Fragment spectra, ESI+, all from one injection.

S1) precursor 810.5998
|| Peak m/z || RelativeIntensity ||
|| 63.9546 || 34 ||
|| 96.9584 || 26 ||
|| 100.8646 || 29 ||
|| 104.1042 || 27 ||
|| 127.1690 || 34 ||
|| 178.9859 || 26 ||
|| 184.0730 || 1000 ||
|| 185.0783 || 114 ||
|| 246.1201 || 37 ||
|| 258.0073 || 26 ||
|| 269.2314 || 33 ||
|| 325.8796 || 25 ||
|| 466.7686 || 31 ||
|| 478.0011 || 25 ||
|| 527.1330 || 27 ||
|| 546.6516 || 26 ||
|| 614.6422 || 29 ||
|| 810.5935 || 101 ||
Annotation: Probably PC 38:4, C46H84NO8P, as [M+H]+. Retention 984 s.
Assigned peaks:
- 184.0730 = C5H15NO4P+
- 810.5935 = C46H85NO8P+ (precursor)

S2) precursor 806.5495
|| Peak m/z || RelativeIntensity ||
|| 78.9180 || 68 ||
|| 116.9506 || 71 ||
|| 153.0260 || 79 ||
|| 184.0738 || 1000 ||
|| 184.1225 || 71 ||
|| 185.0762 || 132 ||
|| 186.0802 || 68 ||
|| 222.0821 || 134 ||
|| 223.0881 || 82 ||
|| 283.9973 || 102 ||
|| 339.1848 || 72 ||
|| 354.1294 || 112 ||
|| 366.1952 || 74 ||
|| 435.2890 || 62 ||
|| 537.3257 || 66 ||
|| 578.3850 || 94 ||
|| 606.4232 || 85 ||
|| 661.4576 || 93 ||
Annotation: Tentative composition C42H81NO11P+. A better scan would help confirm this. Retention 666 s.
Assigned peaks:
- 283.9973 = C10H7NO7P+

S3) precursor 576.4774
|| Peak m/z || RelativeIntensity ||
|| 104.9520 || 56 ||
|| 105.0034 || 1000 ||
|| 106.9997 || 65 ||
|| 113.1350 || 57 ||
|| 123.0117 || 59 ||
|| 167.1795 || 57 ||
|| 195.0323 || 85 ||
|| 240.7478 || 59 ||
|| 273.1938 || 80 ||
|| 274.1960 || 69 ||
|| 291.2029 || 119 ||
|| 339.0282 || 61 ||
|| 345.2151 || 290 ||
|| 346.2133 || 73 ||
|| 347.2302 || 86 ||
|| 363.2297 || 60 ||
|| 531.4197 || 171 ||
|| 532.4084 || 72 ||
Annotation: Neutral losses: C2H7N to 531.4197. By mass alone: 167.1795 C12H23+. No confident formula. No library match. Retention 739 s.

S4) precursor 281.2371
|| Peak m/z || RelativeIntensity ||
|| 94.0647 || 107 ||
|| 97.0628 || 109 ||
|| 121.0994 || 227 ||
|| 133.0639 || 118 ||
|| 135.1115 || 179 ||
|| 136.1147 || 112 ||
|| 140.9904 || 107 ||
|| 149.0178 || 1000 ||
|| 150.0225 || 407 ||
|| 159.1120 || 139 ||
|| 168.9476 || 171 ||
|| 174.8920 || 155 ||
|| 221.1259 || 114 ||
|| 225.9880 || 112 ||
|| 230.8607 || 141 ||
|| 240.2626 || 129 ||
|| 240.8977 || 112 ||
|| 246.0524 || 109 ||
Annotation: No confident formula. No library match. Retention 436 s.

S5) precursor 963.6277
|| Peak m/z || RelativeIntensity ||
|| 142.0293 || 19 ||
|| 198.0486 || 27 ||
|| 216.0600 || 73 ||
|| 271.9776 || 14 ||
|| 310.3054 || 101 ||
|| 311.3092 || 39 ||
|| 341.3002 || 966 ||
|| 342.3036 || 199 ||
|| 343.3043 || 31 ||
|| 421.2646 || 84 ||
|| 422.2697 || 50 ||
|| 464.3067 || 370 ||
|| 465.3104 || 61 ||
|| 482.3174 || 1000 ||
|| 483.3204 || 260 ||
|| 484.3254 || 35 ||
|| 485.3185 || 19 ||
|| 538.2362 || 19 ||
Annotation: Ion formula C46H97N2O14P2+; adduct and structure open. Retention 404 s.

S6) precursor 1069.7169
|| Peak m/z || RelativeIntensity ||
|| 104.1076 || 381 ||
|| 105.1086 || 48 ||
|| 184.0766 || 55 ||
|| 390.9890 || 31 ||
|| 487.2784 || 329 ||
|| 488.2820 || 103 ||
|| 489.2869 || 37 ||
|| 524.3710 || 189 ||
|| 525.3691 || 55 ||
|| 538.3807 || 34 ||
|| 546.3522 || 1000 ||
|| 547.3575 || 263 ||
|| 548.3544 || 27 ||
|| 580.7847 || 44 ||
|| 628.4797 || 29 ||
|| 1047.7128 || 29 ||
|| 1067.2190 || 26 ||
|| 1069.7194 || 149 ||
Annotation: Ion formula C52H108N2NaO14P2+; adduct and structure open. Much of the strong signal is not assigned to this ion. Retention 409 s.

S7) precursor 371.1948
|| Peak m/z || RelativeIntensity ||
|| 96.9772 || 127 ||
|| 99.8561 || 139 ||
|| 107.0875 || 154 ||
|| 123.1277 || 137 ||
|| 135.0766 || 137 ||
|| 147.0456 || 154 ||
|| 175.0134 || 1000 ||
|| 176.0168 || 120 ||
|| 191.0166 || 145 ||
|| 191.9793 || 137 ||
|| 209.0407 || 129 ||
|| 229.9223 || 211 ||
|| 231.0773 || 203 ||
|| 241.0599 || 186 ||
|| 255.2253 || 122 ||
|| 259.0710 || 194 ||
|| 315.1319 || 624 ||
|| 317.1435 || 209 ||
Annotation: Tentative composition C19H32O5P+. A better scan would help confirm this. Much of the strong signal is not assigned to this ion. Retention 351 s.

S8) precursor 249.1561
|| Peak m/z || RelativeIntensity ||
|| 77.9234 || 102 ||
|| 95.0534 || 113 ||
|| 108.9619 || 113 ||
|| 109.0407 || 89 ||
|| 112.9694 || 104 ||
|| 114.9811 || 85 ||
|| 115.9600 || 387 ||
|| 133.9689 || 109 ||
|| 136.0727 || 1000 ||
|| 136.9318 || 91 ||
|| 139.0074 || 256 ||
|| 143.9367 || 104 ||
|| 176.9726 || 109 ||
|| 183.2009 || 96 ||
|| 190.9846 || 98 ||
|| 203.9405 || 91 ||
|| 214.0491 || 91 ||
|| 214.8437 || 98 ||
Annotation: Tentative composition C12H22N2NaO2+. Another ion of the same compound would help confirm this. Much of the strong signal is not assigned to this ion. Retention 112 s.

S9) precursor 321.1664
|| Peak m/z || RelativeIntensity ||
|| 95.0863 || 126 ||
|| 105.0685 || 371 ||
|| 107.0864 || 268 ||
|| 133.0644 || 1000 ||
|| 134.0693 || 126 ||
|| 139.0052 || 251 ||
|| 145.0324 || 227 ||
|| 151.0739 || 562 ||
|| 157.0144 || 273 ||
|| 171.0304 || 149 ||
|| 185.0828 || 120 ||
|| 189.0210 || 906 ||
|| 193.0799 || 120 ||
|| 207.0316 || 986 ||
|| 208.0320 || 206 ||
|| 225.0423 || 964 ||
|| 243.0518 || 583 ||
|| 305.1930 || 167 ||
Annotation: By mass alone: 107.0864 C8H11+, 95.0863 C7H11+. No confident formula. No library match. Retention 205 s.

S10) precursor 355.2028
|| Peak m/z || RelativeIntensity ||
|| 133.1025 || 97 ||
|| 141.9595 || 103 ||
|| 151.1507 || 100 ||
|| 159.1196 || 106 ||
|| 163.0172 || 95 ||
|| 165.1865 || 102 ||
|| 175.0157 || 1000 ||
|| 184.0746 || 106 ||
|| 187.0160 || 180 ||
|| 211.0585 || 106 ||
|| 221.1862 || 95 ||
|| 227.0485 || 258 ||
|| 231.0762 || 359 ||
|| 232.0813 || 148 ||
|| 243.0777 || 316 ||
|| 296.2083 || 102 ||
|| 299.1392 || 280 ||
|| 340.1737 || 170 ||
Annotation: Neutral losses: C4H8 to 299.1392. No confident formula. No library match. Retention 429 s.

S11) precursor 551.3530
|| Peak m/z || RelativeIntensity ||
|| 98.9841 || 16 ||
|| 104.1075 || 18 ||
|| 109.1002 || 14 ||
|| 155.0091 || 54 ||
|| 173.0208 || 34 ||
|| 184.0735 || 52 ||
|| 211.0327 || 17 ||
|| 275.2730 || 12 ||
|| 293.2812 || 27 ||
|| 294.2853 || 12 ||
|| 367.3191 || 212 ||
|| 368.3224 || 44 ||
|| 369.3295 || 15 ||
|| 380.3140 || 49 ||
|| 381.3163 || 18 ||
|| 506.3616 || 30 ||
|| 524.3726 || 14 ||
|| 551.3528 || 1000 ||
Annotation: Tentative composition C29H52NaO8+. Another ion of the same compound would help confirm this. Retention 410 s.

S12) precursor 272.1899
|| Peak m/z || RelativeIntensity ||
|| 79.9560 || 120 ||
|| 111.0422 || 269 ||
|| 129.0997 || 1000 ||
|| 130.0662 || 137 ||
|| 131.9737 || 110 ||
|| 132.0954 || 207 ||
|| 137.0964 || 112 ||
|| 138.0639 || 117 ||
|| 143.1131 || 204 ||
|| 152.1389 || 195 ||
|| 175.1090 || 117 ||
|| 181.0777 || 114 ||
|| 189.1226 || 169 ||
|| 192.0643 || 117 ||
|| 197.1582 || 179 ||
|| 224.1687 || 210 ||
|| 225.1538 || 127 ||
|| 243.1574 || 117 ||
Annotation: Neutral losses: C2H5NO2 to 197.1582. No confident formula. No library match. Retention 162 s.

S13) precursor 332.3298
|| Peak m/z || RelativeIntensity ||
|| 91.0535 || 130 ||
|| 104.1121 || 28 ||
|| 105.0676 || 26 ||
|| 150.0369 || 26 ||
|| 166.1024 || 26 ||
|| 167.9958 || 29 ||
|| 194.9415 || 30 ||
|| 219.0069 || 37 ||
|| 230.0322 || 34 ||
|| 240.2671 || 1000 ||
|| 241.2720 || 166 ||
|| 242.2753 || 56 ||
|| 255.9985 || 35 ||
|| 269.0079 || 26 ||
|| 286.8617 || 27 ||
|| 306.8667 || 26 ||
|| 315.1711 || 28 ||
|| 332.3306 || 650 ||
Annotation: Tentatively Benzyl-dimethyl-tetradecylammonium, CCCCCCCCCCCCCC[N+](C)(C)Cc1ccccc1 or a related isomer (C23H42N, [M]+). Class: Benzene and substituted derivatives. A better scan would help confirm this. Retention 416 s.
Assigned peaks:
- 91.0535 = C7H7+
- 240.2671 = C16H34N+ loss of C7H8
- 332.3306 = C23H42N+ (precursor)
Candidates, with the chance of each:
- Benzyl-dimethyl-tetradecylammonium, CCCCCCCCCCCCCC[N+](C)(C)Cc1ccccc1 as [M]+: 53%
- N-benzylhexadecan-1-amine, CCCCCCCCCCCCCCCCNCc1ccccc1 as [M+H]+: 5%
- something else: 42%

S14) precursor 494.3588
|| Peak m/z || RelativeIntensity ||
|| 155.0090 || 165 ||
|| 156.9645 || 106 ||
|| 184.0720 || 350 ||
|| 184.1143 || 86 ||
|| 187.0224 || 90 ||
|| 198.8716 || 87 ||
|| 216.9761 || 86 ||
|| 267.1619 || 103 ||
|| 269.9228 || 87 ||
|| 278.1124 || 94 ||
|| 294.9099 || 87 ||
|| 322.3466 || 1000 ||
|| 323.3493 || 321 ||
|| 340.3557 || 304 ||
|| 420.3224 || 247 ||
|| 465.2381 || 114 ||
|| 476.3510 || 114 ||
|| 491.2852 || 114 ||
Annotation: A weak lead: LPE O-20:1, C25H52NO6P, [M+H]+. Retention 474 s.
Assigned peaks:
- 155.0090 = C3H8O5P+
- 184.0720 = C5H15NO4P+
- 322.3466 = C22H44N+
- 340.3557 = C22H46NO+
- 420.3224 = C22H47NO4P+ loss of C3H6O2
- 476.3510 = C25H51NO5P+ loss of H2O

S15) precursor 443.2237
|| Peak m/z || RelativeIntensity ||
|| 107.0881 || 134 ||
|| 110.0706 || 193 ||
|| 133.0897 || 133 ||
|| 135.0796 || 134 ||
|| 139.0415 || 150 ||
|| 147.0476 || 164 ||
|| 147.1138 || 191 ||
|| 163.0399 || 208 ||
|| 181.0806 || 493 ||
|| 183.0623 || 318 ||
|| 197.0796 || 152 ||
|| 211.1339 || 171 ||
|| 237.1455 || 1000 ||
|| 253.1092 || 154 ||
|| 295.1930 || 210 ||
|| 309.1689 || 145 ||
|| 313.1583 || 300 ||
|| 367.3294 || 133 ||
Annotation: No confident formula. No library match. Retention 219 s.

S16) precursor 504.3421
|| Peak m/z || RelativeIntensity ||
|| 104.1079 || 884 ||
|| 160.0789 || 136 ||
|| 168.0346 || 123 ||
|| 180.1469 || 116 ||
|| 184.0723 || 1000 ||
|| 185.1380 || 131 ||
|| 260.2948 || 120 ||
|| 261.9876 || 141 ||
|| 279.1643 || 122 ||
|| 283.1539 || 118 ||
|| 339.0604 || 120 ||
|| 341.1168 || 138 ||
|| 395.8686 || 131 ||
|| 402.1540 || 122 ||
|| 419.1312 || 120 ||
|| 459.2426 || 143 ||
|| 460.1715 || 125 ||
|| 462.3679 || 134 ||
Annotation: Tentative composition C26H51NO6P+. Another ion of the same compound would help confirm this. Retention 379 s.

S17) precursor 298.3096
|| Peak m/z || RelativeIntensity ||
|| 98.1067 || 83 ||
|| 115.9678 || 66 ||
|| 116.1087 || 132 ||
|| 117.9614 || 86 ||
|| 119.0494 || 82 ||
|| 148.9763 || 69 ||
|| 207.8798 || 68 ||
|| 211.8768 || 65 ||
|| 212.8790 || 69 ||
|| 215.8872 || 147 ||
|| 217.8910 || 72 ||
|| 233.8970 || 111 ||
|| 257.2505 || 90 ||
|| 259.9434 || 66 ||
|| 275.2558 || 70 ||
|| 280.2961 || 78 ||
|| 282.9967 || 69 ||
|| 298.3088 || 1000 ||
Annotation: Tentative composition C19H40NO+. Retention 574 s.

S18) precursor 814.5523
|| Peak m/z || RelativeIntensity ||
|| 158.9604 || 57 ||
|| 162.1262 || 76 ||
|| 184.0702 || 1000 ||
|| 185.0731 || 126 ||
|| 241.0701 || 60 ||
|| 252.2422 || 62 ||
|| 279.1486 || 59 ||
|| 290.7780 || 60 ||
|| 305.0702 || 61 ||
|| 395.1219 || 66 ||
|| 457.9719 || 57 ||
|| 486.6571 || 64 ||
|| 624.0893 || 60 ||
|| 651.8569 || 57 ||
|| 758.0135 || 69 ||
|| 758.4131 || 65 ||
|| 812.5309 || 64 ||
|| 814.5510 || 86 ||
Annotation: Tentative composition C44H81NO10P+. Retention 587 s.

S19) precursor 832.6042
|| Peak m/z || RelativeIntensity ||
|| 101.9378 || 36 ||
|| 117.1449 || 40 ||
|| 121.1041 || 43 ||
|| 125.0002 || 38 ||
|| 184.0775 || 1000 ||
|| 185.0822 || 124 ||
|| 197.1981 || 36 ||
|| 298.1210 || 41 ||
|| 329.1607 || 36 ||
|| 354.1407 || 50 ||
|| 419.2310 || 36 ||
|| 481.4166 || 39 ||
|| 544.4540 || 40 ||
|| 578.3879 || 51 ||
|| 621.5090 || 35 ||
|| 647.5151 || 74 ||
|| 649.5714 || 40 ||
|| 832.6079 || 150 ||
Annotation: Tentative composition C45H87NO10P+. Retention 727 s.

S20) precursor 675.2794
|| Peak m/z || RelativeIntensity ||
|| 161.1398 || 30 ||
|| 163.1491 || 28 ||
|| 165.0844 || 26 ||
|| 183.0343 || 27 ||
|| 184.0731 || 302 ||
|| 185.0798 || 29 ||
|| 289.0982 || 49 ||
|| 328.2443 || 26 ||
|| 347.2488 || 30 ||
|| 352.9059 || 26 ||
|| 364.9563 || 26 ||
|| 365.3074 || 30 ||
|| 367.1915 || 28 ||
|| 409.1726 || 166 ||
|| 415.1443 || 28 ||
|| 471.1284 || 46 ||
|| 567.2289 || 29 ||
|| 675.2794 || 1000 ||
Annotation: By mass alone: 163.1491 C12H19+, 161.1398 C6H17N4O+. No confident formula. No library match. Retention 510 s.

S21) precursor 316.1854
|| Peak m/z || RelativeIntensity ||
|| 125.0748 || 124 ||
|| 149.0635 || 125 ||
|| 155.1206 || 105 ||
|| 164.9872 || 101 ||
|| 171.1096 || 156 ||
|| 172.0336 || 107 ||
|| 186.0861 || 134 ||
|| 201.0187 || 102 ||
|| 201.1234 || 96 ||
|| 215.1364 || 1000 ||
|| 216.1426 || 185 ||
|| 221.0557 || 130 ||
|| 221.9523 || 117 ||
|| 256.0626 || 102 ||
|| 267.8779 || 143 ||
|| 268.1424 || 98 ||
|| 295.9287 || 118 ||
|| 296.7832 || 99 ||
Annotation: No confident formula. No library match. Retention 36 s.

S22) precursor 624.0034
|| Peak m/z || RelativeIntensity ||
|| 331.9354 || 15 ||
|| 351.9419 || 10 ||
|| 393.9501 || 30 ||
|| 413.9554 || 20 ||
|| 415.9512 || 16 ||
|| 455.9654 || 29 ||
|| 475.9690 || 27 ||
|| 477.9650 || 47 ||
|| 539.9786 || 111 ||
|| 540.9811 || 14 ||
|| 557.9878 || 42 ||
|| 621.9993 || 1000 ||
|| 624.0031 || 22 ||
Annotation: Reads as inorganic or metal-containing ion. Retention 183 s.

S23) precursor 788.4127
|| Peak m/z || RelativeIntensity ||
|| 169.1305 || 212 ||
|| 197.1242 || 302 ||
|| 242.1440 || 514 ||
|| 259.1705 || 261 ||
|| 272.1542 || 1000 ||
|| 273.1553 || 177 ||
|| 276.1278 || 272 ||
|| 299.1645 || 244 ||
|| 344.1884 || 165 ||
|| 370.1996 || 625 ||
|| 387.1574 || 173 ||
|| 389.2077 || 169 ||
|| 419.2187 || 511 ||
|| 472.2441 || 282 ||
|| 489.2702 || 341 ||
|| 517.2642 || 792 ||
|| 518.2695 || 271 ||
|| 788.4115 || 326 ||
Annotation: No confident formula. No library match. Retention 168 s.

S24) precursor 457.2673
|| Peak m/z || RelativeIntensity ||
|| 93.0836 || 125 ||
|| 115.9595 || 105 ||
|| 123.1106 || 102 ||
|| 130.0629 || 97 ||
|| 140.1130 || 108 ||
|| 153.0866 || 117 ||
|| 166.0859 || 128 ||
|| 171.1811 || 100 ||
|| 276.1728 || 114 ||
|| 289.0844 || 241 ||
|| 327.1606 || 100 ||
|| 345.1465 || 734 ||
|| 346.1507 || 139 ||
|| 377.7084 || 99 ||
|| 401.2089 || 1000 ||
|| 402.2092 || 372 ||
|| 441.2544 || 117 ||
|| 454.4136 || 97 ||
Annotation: Tentative composition C22H43NaO6P+. Another ion of the same compound would help confirm this. Retention 620 s.
Assigned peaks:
- 345.1465 = C14H27NaO6P+
- 401.2089 = C18H35NaO6P+ loss of C4H8

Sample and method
Source: Homo sapiens
Instrument: maXis
Method: organic extract, maXis
Material: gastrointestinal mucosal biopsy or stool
Project: Human dataset
